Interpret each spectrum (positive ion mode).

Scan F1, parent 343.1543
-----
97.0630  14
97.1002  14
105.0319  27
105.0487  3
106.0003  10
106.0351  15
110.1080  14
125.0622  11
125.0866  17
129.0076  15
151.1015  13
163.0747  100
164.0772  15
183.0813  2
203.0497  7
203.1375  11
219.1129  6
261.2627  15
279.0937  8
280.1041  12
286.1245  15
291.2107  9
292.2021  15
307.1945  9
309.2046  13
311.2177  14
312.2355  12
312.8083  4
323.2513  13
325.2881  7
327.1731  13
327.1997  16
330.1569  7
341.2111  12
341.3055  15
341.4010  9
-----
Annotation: Tentatively Di(propylene glycol) dibenzoate, CC(COCC(C)OC(=O)c1ccccc1)OC(=O)c1ccccc1 or a related isomer (C20H22O5, [M+H]+). Much of the strong signal is not assigned to this ion. Elutes at 8.3 min.

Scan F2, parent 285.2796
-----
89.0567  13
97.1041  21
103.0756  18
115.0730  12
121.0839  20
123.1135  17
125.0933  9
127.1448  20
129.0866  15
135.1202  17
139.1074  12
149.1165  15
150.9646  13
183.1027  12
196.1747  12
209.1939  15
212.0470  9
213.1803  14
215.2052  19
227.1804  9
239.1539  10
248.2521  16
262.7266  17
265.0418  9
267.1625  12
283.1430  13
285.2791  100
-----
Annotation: Best ion formula, uncertain: C18H37O2+. Much of the strong signal is not assigned to this ion. Elutes at 8.3 min.

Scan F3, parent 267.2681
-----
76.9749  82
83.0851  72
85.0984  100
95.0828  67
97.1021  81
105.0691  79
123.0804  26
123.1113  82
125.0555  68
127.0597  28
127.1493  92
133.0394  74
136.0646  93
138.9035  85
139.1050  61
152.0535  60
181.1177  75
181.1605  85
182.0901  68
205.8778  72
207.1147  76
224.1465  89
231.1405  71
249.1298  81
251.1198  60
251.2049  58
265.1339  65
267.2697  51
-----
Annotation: Best ion formula, uncertain: C18H35O+. Much of the strong signal is not assigned to this ion. Elutes at 8.3 min.

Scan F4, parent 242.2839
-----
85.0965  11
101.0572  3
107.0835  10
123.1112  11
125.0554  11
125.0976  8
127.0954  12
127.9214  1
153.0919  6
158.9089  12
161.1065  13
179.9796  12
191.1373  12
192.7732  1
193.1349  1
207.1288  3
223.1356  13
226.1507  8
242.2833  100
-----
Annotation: Best ion formula, uncertain: C16H36N+. A better scan would help confirm this. Much of the strong signal is not assigned to this ion. Elutes at 8.4 min.

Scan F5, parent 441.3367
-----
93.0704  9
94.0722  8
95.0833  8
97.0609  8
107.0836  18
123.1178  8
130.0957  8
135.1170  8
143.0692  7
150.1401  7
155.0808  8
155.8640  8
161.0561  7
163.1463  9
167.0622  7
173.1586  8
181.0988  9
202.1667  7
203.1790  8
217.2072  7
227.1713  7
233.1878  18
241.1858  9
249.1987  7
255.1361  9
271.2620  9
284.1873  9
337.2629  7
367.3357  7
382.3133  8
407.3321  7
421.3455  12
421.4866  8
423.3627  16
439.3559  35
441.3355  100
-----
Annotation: Best ion formula, uncertain: C29H45O3+. A better scan would help confirm this. Elutes at 8.4 min.

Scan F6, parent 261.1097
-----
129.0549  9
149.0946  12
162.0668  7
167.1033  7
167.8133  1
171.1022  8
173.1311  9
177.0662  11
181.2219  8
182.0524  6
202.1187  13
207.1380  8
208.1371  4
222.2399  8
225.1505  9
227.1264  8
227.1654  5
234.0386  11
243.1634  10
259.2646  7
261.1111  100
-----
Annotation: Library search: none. No formula scored well. Low-mass fragments fit 173.1311 C13H17+, 129.0549 C6H9O3+. Elutes at 8.4 min.

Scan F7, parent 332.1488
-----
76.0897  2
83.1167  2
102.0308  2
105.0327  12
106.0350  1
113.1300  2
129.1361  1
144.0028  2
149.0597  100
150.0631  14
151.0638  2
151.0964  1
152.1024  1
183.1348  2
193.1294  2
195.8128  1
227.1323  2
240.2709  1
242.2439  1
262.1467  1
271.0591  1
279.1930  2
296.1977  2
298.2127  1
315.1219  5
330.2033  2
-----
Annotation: Best ion formula, uncertain: C18H22NO5+. Another ion of the same compound would help confirm this. Estimated probability 0.66. Elutes at 8.5 min.
Assigned peaks: m/z 315.1219 C18H19O5+ (NH3 lost); m/z 149.0597 C9H9O2+; m/z 105.0327 C7H5O+

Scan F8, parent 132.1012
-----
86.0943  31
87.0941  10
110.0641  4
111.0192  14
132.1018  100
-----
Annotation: Best ion formula, uncertain: C6H14NO2+. A better scan would help confirm this. Elutes at 8.5 min.

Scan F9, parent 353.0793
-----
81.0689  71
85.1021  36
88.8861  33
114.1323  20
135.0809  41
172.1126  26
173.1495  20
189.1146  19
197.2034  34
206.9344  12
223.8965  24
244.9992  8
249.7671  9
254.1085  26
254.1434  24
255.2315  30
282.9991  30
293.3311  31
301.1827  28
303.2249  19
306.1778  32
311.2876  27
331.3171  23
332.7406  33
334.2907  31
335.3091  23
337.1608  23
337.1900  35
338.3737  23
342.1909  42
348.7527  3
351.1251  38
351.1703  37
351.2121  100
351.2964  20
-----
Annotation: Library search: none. No formula scored well. Low-mass fragments fit 135.0809 C9H11O+, 81.0689 C6H9+. Elutes at 8.6 min.

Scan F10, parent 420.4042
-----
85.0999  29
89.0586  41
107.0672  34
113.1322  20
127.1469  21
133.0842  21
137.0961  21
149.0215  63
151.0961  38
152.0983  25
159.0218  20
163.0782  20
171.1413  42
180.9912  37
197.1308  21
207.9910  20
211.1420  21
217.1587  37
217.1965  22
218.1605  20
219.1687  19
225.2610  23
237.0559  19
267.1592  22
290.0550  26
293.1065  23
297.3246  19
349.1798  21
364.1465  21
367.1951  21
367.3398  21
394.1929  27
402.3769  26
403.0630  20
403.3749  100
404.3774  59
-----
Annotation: Best ion formula, uncertain: C24H54NO4+. Much of the strong signal is not assigned to this ion. Elutes at 8.7 min.

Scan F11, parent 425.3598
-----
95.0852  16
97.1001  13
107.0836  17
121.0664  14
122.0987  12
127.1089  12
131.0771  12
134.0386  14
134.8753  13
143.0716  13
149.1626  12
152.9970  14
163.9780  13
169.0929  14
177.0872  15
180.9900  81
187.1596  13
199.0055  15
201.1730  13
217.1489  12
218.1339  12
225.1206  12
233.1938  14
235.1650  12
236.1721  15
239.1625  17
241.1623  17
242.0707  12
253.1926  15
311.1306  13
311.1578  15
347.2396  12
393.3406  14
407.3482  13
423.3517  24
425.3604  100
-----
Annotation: Best ion formula, uncertain: C24H50NaO4+. Another ion of the same compound would help confirm this. Much of the strong signal is not assigned to this ion. Elutes at 8.8 min.

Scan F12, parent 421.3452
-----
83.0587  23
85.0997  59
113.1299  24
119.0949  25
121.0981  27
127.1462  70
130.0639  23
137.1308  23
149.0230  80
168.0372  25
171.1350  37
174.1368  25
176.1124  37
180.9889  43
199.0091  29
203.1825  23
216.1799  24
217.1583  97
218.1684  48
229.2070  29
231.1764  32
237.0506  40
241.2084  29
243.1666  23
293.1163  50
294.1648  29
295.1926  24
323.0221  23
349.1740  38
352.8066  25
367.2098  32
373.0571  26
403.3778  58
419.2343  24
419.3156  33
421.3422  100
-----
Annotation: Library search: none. No formula scored well. Low-mass fragments fit 130.0639 C9H8N+. Commonly read as 130.0639 (indole methylene), though other structures fit. Elutes at 8.8 min.

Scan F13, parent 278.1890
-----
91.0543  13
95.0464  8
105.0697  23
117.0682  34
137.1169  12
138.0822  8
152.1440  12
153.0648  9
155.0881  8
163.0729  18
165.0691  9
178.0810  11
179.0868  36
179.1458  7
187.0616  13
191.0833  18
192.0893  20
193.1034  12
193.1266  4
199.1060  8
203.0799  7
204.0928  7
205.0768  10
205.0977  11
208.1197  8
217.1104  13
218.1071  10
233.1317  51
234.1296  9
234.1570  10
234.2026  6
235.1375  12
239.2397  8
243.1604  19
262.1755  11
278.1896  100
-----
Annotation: Best ion formula, uncertain: C20H24N+. Elutes at 8.8 min.

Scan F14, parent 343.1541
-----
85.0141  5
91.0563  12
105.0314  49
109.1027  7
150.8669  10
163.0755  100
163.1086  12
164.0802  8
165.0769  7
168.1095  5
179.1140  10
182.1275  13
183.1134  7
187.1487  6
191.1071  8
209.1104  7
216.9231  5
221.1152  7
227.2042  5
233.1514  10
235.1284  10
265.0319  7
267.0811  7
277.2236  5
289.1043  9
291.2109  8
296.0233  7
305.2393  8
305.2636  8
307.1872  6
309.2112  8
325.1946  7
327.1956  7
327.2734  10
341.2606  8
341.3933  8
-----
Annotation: [M+H]+ of C20H22O5; probably Di(propylene glycol) dibenzoate, CC(COCC(C)OC(=O)c1ccccc1)OC(=O)c1ccccc1 or a near isomer. Elutes at 8.8 min.

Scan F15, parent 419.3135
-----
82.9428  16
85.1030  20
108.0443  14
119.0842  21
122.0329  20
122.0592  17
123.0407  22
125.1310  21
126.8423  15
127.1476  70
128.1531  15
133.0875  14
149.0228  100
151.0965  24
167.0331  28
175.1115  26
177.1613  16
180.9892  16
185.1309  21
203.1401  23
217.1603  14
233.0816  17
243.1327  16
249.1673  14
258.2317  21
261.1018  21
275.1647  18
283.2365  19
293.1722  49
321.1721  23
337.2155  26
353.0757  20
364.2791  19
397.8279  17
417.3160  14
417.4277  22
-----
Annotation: Best ion formula, uncertain: C26H43O4+. A better scan would help confirm this. Elutes at 8.8 min.

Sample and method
Source: Homo sapiens
Instrument: maXis
Preparation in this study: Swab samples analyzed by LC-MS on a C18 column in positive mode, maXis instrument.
Sample metadata: method: C18 column, positive mode, maXis; material: skin swab, foot
Study: Surferbiome London
